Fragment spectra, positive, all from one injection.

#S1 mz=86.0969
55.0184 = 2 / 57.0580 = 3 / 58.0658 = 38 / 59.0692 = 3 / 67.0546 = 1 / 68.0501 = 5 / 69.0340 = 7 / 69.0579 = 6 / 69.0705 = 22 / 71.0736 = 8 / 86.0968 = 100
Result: Ion C5H12N+, likely [M+H]+ of C5H11N; structure open. (p = 0.77). Observed at 9.2 min.
Peak formulas, by exact mass: 86.0968: C5H12N+ (precursor); 69.0705: C5H9+ loss of NH3; 58.0658: C3H8N+ loss of C2H4

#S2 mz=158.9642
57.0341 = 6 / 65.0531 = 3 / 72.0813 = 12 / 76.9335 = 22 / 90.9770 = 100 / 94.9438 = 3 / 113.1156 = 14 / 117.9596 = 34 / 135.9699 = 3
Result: Likely inorganic or metal-containing ion. (p = 0.80). Observed at 9.1 min.

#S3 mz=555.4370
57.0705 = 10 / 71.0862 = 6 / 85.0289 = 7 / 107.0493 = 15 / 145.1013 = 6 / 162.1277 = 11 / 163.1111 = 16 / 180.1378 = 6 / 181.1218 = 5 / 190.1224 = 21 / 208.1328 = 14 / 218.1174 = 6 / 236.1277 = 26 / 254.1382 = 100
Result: Best ion formula, uncertain: C31H59N2O6+. (p = 0.57). Observed at 9.1 min.
Peak formulas, by exact mass: 254.1382: C13H20NO4+; 236.1277: C13H18NO3+; 218.1174: C13H16NO2+; 208.1328: C12H18NO2+; 190.1224: C12H16NO+; 181.1218: C11H17O2+; 180.1378: C11H18NO+; 163.1111: C11H15O+; 162.1277: C11H16N+; 145.1013: C11H13+; 107.0493: C7H7O+; 85.0289: C4H5O2+; 71.0862: C5H11+; 57.0705: C4H9+

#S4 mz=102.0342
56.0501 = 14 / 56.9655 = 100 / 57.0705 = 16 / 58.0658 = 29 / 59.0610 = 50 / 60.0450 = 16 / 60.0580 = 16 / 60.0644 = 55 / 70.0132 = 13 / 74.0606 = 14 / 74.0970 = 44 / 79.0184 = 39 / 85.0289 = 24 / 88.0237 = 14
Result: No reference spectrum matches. No formula scored well. Observed at 9.1 min.

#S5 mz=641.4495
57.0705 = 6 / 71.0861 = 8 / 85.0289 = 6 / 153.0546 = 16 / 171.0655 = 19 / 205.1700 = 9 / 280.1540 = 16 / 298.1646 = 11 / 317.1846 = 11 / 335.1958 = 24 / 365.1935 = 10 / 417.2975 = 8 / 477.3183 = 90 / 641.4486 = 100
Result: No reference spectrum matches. No formula scored well. Low-mass fragments fit 85.0289 C4H5O2+, 71.0861 C5H11+, 57.0705 C4H9+. Observed at 9.1 min.

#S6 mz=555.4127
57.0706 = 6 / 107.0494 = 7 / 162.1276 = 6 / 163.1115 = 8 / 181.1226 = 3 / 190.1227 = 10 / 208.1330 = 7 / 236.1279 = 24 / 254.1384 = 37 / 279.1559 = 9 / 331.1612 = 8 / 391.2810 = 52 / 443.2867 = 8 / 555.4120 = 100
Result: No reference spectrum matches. Ranked ion formulas (unconfirmed): C29H55N4O6+ 0.08. Low-mass fragments fit 162.1276 C11H16N+, 57.0706 C4H9+. Observed at 9.2 min.

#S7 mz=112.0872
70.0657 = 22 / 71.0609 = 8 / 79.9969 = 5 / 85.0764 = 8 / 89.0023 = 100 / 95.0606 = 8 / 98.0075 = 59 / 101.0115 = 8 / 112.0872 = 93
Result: Ion C5H10N3+, likely [M+H]+ of C5H9N3; structure open. Observed at 9.2 min.

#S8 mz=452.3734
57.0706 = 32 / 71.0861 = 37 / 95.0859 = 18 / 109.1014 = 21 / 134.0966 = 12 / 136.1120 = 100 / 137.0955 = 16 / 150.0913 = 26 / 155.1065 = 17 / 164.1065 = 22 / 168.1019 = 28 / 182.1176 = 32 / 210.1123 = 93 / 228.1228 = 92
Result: Best ion formula, uncertain: C27H50NO4+. Likely class: Fatty Acyls. (p = 0.76). Observed at 9.2 min.
Peak formulas, by exact mass: 228.1228: C11H18NO4+; 210.1123: C11H16NO3+; 182.1176: C10H16NO2+; 168.1019: C9H14NO2+; 164.1065: C10H14NO+; 155.1065: C9H15O2+; 150.0913: C9H12NO+; 137.0955: C9H13O+; 136.1120: C9H14N+; 134.0966: C9H12N+; 109.1014: C8H13+; 95.0859: C7H11+; 71.0861: C5H11+; 57.0706: C4H9+

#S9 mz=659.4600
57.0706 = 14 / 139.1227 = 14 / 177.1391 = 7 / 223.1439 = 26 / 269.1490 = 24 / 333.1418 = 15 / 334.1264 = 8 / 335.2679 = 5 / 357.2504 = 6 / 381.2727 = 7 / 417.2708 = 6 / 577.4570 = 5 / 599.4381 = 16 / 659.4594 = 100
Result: Best ion formula, uncertain: C36H64N2NaO7+. (p = 0.59). Observed at 9.2 min.
Peak formulas, by exact mass: 659.4594: C36H64N2NaO7+ (precursor); 599.4381: C34H60N2NaO5+ loss of C2H4O2; 381.2727: C19H38N2NaO4+; 357.2504: C20H34N2NaO2+; 334.1264: C15H21NNaO6+; 333.1418: C15H22N2NaO5+; 223.1439: C12H19N2O2+; 177.1391: C11H17N2+; 139.1227: C8H15N2+; 57.0706: C4H9+

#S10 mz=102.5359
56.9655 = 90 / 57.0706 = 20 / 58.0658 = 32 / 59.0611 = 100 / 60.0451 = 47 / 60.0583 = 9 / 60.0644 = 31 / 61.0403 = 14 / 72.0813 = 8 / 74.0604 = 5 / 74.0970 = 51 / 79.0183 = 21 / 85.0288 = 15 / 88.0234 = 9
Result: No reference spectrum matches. No formula scored well. Observed at 9.1 min.

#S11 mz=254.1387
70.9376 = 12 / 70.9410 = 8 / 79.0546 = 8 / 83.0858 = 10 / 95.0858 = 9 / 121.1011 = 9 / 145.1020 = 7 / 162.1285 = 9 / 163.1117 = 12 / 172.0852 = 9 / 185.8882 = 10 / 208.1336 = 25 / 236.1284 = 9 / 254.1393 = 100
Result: Best ion formula, uncertain: C13H20NO4+. (p = 0.87). Observed at 9.1 min.
Ranked candidates for C13H19NO4 [M+H]+: 0.16 CC12CCC(C(C(NC=O)C(=O)O)C1=O)C2(C)C; 0.05 CC1CCC(C(=O)O)(N2C(=O)CC(C)C2=O)CC1; 0.04 CC12C(=O)N(CCCO)C(=O)C1(C)C1CCC2O1; 0.75 not listed
Peak formulas, by exact mass: 254.1393: C13H20NO4+ (precursor); 236.1284: C13H18NO3+ loss of H2O; 208.1336: C12H18NO2+ loss of CH2O2; 163.1117: C11H15O+ loss of C2H5NO3; 162.1285: C11H16N+ loss of C2H4O4; 145.1020: C11H13+; 121.1011: C9H13+; 95.0858: C7H11+; 83.0858: C6H11+; 79.0546: C6H7+

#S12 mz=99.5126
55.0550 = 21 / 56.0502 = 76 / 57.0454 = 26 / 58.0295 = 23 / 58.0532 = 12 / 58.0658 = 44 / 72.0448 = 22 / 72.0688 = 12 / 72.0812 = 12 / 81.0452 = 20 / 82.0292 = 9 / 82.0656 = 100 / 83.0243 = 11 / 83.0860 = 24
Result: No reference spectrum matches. No formula scored well. Observed at 9.3 min.

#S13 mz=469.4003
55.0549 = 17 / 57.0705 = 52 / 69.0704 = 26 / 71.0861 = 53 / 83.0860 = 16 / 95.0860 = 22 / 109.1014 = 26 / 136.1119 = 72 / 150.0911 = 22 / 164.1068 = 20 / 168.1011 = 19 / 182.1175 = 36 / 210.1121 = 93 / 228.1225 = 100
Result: Best ion formula, uncertain: C27H53N2O4+. (p = 0.56). Observed at 9.2 min.
Peak formulas, by exact mass: 228.1225: C11H18NO4+; 210.1121: C11H16NO3+; 182.1175: C10H16NO2+; 168.1011: C9H14NO2+; 164.1068: C10H14NO+; 150.0911: C9H12NO+; 136.1119: C9H14N+; 109.1014: C8H13+; 95.0860: C7H11+; 83.0860: C6H11+; 71.0861: C5H11+; 69.0704: C5H9+; 57.0705: C4H9+; 55.0549: C4H7+

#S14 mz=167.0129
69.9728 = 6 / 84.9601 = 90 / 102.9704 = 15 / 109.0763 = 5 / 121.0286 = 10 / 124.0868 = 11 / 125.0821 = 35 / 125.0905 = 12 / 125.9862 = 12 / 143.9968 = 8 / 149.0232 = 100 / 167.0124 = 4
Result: Likely inorganic or metal-containing ion. A better scan would help confirm this. (p = 0.78). Observed at 9.2 min.

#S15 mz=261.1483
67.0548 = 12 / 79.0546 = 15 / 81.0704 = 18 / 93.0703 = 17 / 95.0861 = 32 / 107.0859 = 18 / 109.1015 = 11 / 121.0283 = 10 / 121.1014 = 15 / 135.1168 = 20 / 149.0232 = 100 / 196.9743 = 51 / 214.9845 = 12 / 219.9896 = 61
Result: [M+H-H2O]+ of C16H22O4; a weak lead is Dibutyl phthalate, CCCCOC(=O)c1ccccc1C(=O)OCCCC or something close to it. Likely class: Benzene and substituted derivatives. (p = 0.56). Observed at 9.2 min.
Ranked candidates for C16H22O4 [M+H-H2O]+: 0.36 Dibutyl phthalate, CCCCOC(=O)c1ccccc1C(=O)OCCCC; 0.16 Octyl hydrogen phthalate, CCCCCCCCOC(=O)c1ccccc1C(=O)O; 0.07 MEHP, CCCCC(CC)COC(=O)c1ccccc1C(=O)O; 0.41 not listed
Peak formulas, by exact mass: 149.0232: C8H5O3+; 135.1168: C10H15+; 121.1014: C9H13+; 121.0283: C7H5O2+; 109.1015: C8H13+; 107.0859: C8H11+; 95.0861: C7H11+; 93.0703: C7H9+; 81.0704: C6H9+; 79.0546: C6H7+; 67.0548: C5H7+

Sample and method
MS platform: Q Exactive Plus
Material: backyard soil
Setting: city: Binger
State: OK
Extract: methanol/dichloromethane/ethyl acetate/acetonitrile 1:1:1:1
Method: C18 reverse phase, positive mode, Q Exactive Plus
Project: Universtiy of Oklahoma USA soils 2019
Accession: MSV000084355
